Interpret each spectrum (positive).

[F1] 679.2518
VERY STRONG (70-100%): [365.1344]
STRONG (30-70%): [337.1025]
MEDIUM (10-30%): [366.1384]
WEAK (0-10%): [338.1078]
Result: Candidate ion formulas, none certain: C33H43O15+ (score 0.15, explains 100%); C40H39O10+ (score 0.11, explains 100%). Retention time: 292 s.

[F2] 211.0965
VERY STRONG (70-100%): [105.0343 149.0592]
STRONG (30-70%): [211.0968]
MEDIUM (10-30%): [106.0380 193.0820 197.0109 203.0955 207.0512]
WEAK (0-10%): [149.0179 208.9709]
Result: Likely 2-(2-Hydroxyethoxy)ethyl benzoate, O=C(OCCOCCO)c1ccccc1 (C11H14O4, [M+H]+). Class: Benzene and substituted derivatives. This scan alone may not settle the call. Retention time: 289 s.
Possible structures for C11H14O4 [M+H]+ (probability): 2-(2-Hydroxyethoxy)ethyl benzoate, O=C(OCCOCCO)c1ccccc1 (0.77) | none of these (0.23)

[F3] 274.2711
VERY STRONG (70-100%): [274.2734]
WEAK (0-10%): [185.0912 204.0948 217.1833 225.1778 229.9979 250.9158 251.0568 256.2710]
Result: Tentative composition C16H36NO2+. This scan alone may not settle the call. Retention time: 281 s.

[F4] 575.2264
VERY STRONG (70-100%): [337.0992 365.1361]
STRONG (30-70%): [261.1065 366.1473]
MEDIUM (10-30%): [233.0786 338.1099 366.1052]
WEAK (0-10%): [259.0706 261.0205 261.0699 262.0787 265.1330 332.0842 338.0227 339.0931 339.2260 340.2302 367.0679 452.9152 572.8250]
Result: Likely formula C31H36O9 ([M+Na]+, ion C31H36NaO9+). This scan alone may not settle the call. Retention time: 229 s.

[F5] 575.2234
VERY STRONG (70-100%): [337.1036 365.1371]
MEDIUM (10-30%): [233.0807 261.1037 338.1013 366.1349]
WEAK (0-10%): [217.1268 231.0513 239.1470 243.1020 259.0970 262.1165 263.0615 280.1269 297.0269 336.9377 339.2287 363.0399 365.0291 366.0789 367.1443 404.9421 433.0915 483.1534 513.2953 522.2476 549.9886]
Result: Likely formula C31H36O9 ([M+Na]+, ion C31H36NaO9+). Retention time: 261 s.

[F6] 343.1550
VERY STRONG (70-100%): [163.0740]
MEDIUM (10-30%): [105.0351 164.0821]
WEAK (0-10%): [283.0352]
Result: Likely Di(propylene glycol) dibenzoate, CC(COCC(C)OC(=O)c1ccccc1)OC(=O)c1ccccc1 or a close isomer (C20H22O5, [M+H]+). This scan alone may not settle the call. Retention time: 256 s.
Possible structures for C20H22O5 [M+H]+ (probability): Di(propylene glycol) dibenzoate, CC(COCC(C)OC(=O)c1ccccc1)OC(=O)c1ccccc1 (0.47) | 2-(2-benzoyloxypropoxy)propyl benzoate, CC(COC(=O)c1ccccc1)OCC(C)OC(=O)c1ccccc1 (0.08) | 3-(3-benzoyloxypropoxy)propyl benzoate, O=C(OCCCOCCCOC(=O)c1ccccc1)c1ccccc1 (0.05) | none of these (0.40)

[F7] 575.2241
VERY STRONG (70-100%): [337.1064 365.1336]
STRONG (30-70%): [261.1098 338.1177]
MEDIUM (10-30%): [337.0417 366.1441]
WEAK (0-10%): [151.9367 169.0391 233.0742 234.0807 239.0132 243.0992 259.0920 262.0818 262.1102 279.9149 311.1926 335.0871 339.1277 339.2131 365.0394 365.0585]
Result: Main product ions: 365.1336 C20H22NaO5+, 335.0871 C18H16NaO5+, 259.0920 C13H16NaO4+. Likely formula C31H36O9 ([M+Na]+, ion C31H36NaO9+). Retention time: 297 s.

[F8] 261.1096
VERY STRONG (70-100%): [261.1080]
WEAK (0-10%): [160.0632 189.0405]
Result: Tentative composition C13H18NaO4+. This ion alone may not settle the call. Retention time: 283 s.

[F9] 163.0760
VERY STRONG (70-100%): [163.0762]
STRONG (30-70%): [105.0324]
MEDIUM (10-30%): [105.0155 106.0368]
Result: Likely formula C10H10O2 ([M+H]+, ion C10H11O2+). Retention time: 259 s.
Possible structures for C10H10O2 [M+H]+ (probability): Benzoylacetone, CC(=O)CC(=O)c1ccccc1 (0.34) | Allyl benzoate, C=CCOC(=O)c1ccccc1 (0.16) | none of these (0.50)

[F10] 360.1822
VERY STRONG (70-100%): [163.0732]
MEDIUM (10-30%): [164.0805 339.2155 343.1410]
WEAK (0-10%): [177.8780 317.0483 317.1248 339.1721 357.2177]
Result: Ion formula C20H26NO5+; adduct and structure open. This scan alone may not settle the call. Some main peaks are unassigned, so the spectrum may be mixed. Retention time: 305 s.

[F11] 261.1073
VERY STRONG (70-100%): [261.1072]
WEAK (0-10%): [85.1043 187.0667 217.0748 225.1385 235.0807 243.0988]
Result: Precursor loses H2O to 243.0988. Tentative composition C13H18NaO4+. This ion alone may not settle the call. Retention time: 317 s.

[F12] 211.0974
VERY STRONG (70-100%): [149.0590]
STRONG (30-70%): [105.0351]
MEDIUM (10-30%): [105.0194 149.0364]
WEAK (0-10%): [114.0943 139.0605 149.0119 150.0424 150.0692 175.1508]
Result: Likely 2-(2-Hydroxyethoxy)ethyl benzoate, O=C(OCCOCCO)c1ccccc1 (C11H14O4, [M+H]+). Class: Benzene and substituted derivatives. Retention time: 256 s.
Possible structures for C11H14O4 [M+H]+ (probability): 2-(2-Hydroxyethoxy)ethyl benzoate, O=C(OCCOCCO)c1ccccc1 (0.79) | none of these (0.21)

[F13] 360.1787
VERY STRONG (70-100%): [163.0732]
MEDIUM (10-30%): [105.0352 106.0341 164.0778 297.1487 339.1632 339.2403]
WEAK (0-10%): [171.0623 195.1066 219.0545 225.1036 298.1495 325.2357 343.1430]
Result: Ion formula C20H26NO5+; adduct and structure open. This scan alone may not settle the call. Some main peaks are unassigned, so the spectrum may be mixed. Retention time: 243 s.

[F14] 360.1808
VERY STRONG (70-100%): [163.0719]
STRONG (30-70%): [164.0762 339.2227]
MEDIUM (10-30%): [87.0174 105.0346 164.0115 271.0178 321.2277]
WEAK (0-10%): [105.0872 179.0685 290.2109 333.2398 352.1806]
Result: Tentative composition C20H26NO5+. Some main peaks are unassigned, so the spectrum may be mixed. Retention time: 264 s.

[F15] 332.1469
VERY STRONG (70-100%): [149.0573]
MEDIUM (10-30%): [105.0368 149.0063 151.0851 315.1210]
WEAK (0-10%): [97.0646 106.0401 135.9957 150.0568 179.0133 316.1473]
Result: Precursor loses NH3 to 315.1210. Tentative composition C18H22NO5+. Some main peaks are unassigned, so the spectrum may be mixed. Retention time: 255 s.

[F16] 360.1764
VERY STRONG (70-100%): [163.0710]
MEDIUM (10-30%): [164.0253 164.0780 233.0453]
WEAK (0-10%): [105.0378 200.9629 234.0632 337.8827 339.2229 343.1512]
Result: Ion formula C20H26NO5+; adduct and structure open. This scan alone may not settle the call. Some main peaks are unassigned, so the spectrum may be mixed. Retention time: 310 s.

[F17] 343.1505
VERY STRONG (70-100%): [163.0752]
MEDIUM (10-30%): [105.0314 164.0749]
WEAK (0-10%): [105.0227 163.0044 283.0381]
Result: Tentatively Di(propylene glycol) dibenzoate, CC(COCC(C)OC(=O)c1ccccc1)OC(=O)c1ccccc1 (C20H22O5, [M+H]+). Class: Benzene and substituted derivatives. This scan alone may not settle the call. Retention time: 254 s.
Possible structures for C20H22O5 [M+H]+ (probability): Di(propylene glycol) dibenzoate, CC(COCC(C)OC(=O)c1ccccc1)OC(=O)c1ccccc1 (0.57) | 2-(2-benzoyloxypropoxy)propyl benzoate, CC(COC(=O)c1ccccc1)OCC(C)OC(=O)c1ccccc1 (0.10) | 3-(3-benzoyloxypropoxy)propyl benzoate, O=C(OCCCOCCCOC(=O)c1ccccc1)c1ccccc1 (0.09) | 2-(1-benzoyloxypropan-2-yloxy)propyl benzoate, CC(COC(=O)c1ccccc1)OC(C)COC(=O)c1ccccc1 (0.08) | none of these (0.16)

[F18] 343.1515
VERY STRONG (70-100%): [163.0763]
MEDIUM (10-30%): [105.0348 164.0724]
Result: Tentatively Di(propylene glycol) dibenzoate, CC(COCC(C)OC(=O)c1ccccc1)OC(=O)c1ccccc1 (C20H22O5, [M+H]+). This scan alone may not settle the call. Retention time: 287 s.
Possible structures for C20H22O5 [M+H]+ (probability): Di(propylene glycol) dibenzoate, CC(COCC(C)OC(=O)c1ccccc1)OC(=O)c1ccccc1 (0.54) | 2-(2-benzoyloxypropoxy)propyl benzoate, CC(COC(=O)c1ccccc1)OCC(C)OC(=O)c1ccccc1 (0.07) | 3-(3-benzoyloxypropoxy)propyl benzoate, O=C(OCCCOCCCOC(=O)c1ccccc1)c1ccccc1 (0.06) | none of these (0.33)

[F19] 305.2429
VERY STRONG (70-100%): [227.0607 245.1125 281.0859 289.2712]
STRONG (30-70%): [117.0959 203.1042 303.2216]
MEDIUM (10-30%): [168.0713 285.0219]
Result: Tentative composition C18H34NaO2+. This ion alone may not settle the call. Retention time: 291 s.

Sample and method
Mass spectrometer: maXis
Sample: method: reverse phase C18, positive ESI, maXis II; run type: blank
Dataset: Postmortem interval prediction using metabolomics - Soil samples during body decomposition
